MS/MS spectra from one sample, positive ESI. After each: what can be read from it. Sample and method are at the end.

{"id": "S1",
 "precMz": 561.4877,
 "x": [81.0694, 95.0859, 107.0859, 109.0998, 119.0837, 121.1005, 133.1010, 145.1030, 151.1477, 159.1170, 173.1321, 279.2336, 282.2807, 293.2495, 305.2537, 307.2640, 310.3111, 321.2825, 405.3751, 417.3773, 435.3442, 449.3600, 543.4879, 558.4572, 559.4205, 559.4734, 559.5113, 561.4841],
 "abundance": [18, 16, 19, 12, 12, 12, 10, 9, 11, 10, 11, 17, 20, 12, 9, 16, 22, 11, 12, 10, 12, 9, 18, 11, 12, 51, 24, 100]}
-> Fragments with one fitting formula: 173.1321 C13H17+, 159.1170 C12H15+, 151.1477 C11H19+, 133.1010 C10H13+, 107.0859 C8H11+, 95.0859 C7H11+, 81.0694 C6H9+. Formula: undetermined. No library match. Observed at 8.8 min.

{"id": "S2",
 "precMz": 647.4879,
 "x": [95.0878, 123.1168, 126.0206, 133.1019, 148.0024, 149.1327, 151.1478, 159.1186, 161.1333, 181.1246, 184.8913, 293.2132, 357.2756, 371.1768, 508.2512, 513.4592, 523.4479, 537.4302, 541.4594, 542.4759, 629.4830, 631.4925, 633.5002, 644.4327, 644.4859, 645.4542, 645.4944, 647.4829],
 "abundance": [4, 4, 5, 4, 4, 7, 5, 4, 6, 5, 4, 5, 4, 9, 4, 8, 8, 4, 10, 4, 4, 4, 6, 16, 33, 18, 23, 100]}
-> Fragments with one fitting formula: 151.1478 C11H19+, 149.1327 C11H17+, 133.1019 C10H13+, 123.1168 C9H15+. Formula: undetermined. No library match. Observed at 8.0 min.

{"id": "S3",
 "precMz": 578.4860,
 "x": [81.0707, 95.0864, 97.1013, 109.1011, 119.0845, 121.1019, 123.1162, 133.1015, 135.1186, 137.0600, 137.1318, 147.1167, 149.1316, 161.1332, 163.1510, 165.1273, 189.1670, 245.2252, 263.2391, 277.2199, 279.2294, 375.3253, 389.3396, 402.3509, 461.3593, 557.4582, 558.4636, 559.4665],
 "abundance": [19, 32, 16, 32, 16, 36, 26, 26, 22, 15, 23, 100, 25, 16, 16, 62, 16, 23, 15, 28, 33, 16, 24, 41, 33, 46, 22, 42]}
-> Fragments with one fitting formula: 165.1273 C11H17O+, 161.1332 C12H17+, 147.1167 C11H15+, 137.0600 C8H9O2+, 133.1015 C10H13+, 109.1011 C8H13+, 97.1013 C7H13+. Formula: undetermined. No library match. Observed at 7.5 min.

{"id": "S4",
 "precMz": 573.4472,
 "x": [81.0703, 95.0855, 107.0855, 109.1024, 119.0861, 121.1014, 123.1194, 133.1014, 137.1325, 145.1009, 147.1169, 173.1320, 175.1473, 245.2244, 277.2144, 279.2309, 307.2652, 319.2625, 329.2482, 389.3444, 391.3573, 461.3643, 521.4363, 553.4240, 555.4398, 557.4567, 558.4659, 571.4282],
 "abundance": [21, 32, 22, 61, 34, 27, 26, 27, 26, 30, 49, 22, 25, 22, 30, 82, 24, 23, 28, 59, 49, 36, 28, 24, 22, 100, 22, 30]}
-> Fragments with one fitting formula: 173.1320 C13H17+, 147.1169 C11H15+, 145.1009 C11H13+, 137.1325 C10H17+, 133.1014 C10H13+, 121.1014 C9H13+, 119.0861 C9H11+, 107.0855 C8H11+, 95.0855 C7H11+, 81.0703 C6H9+. Formula: undetermined. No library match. Observed at 7.3 min.

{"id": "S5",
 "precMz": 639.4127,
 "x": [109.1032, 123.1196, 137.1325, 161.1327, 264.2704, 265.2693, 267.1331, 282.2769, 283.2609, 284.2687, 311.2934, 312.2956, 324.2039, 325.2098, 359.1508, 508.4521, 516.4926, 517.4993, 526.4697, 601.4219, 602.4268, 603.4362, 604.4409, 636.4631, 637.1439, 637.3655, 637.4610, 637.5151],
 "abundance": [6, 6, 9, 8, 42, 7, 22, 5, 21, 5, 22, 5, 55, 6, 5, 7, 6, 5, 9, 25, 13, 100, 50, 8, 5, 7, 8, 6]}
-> Precursor loses HCl to 603.4362. Fragments with one fitting formula: 161.1327 C12H17+, 137.1325 C10H17+. Formula: undetermined. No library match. Observed at 8.5 min.

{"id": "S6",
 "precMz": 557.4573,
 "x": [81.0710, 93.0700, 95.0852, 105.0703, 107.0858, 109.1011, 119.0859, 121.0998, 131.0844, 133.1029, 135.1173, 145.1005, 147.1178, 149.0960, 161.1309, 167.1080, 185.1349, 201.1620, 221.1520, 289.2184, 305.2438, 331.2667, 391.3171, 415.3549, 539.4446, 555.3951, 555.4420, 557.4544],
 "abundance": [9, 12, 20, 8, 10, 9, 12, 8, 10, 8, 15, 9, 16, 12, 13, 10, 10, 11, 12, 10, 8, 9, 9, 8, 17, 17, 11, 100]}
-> Composition C36H61O4+; not identified further. Observed at 7.3 min.

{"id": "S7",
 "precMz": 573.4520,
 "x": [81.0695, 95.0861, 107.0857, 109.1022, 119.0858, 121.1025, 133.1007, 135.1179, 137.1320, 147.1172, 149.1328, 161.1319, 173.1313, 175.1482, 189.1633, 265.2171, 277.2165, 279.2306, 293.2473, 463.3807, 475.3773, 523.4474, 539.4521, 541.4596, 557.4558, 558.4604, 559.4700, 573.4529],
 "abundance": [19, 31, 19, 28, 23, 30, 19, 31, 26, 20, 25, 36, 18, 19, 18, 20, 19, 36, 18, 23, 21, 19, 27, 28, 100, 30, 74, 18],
 "ion": ["C6H9+", "C7H11+", "C8H11+", "C8H13+", "C9H11+", "", "C10H13+", "C10H15+", "C10H17+", "C11H15+", "C11H17+", "C12H17+", "", "C13H19+", "C14H21+", "C17H29O2+", "C18H29O2+", "", "C19H33O2+", "", "C30H51O4+ loss of C6H10O", "", "", "", "", "", "", "C36H61O5+ precursor"]}
-> Best ion formula, uncertain: C36H61O5+. This spectrum alone may not be enough to confirm it. Observed at 8.2 min.

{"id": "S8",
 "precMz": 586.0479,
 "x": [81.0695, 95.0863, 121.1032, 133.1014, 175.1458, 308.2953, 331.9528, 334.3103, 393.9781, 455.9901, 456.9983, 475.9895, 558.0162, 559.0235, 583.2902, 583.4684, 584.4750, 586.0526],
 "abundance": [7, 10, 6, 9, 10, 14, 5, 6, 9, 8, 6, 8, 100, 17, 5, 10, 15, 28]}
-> Precursor loses C2H4 to 558.0162. Fragments with one fitting formula: 133.1014 C10H13+, 95.0863 C7H11+, 81.0695 C6H9+. Formula: undetermined. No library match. Observed at 9.0 min.

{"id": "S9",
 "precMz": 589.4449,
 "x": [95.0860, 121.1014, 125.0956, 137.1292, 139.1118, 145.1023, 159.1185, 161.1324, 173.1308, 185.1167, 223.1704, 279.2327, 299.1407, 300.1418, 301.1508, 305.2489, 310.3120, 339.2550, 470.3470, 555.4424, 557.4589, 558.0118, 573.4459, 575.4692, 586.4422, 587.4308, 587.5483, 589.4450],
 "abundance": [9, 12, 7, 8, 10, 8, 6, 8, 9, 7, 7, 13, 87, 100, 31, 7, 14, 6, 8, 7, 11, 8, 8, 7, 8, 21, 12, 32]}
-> Fragments with one fitting formula: 161.1324 C12H17+, 139.1118 C9H15O+, 121.1014 C9H13+, 95.0860 C7H11+. Formula: undetermined. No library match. Observed at 7.5 min.

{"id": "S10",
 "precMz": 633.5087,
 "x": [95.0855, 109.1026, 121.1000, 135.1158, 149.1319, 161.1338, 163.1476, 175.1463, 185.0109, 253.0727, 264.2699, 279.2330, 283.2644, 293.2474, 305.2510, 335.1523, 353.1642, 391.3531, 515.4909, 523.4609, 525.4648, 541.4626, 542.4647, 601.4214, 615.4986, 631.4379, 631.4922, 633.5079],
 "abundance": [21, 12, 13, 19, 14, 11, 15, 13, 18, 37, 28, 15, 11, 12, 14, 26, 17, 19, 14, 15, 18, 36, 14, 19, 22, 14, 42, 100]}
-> Composition C39H69O6+; not identified further. Observed at 8.4 min.

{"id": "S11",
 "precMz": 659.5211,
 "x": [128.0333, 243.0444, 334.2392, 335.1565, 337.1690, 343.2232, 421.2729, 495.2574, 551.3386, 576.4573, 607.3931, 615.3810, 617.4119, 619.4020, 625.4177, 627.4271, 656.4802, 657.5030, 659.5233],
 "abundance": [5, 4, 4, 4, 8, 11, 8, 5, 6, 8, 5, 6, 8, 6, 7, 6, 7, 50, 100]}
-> Best ion formula, uncertain: C39H72NaO6+. This ion alone may not settle the call. Observed at 9.0 min.

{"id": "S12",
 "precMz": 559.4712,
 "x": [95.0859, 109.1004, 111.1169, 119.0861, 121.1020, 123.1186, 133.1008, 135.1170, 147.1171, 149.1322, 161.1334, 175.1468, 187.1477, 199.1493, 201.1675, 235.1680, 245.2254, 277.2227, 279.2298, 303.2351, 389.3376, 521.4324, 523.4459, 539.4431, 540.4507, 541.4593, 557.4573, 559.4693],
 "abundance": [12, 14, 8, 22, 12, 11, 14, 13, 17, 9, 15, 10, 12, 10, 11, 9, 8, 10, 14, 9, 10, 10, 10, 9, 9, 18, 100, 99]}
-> Best ion formula, uncertain: C36H63O4+. Observed at 7.7 min.

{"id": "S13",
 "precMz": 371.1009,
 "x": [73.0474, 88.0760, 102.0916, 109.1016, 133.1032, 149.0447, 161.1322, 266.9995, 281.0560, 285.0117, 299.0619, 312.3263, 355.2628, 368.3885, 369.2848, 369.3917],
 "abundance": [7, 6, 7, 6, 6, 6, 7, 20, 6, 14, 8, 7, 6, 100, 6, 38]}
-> Fragments with one fitting formula: 161.1322 C12H17+, 149.0447 C5H9O5+, 109.1016 C8H13+, 102.0916 C5H12NO+, 88.0760 C4H10NO+. Formula: undetermined. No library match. Observed at 9.2 min.
